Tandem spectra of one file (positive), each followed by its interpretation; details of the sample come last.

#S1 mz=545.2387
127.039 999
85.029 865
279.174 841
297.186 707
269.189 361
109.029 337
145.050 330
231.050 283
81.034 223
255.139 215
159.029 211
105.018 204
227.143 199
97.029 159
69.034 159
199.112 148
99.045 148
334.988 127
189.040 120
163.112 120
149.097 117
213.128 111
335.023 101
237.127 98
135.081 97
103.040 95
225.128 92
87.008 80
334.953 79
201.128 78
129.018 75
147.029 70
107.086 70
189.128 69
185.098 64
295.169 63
C29H37O10+; most likely C29H36O10 as [M+H]+. No structure assigned. It comes off at 5.8 min.
Annotated peaks: 297.186 = C20H25O2+ | 295.169 = C20H23O2+ | 279.174 = C20H23O+ | 255.139 = C17H19O2+ | 231.050 = C9H11O7+ | 227.143 = C16H19O+ | 225.128 = C16H17O+ | 213.128 = C15H17O+ | 201.128 = C14H17O+ | 199.112 = C14H15O+ | 189.128 = C13H17O+ | 189.040 = C7H9O6+ | 163.112 = C11H15O+ | 159.029 = C6H7O5+ | 149.097 = C10H13O+ | 147.029 = C5H7O5+ | 145.050 = C6H9O4+ | 135.081 = C9H11O+ | 129.018 = C5H5O4+ | 127.039 = C6H7O3+ | 109.029 = C6H5O2+ | 107.086 = C8H11+ | 105.018 = C3H5O4+ | 103.040 = C4H7O3+ | 99.045 = C5H7O2+ | 97.029 = C5H5O2+ | 87.008 = C3H3O3+ | 85.029 = C4H5O2+ | 81.034 = C5H5O+ | 69.034 = C4H5O+

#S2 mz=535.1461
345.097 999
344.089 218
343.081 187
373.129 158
Ranked ion formulas (unconfirmed): C25H27O13+ (score 0.82, explains 87%). If right, neutral C25H26O13, [M+H]+. If C25H27O13+: fragment formulas: 373.129 C20H21O7+, 345.097 C18H17O7+, 343.081 C18H15O7+. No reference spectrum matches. It comes off at 5.9 min.

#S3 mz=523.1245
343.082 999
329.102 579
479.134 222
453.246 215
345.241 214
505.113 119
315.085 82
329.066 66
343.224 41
Mass differences fit H2O to 505.113, CO2 to 479.134. Ranked ion formulas (unconfirmed): C25H25ClN2NaO7+ (score 0.46, explains 61%). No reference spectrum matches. It comes off at 5.9 min.

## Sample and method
Source: Pycnanthemum virginianum
MS platform: Orbitrap Fusion
Material: flower
Setting: botanical garden, adult live plants
Data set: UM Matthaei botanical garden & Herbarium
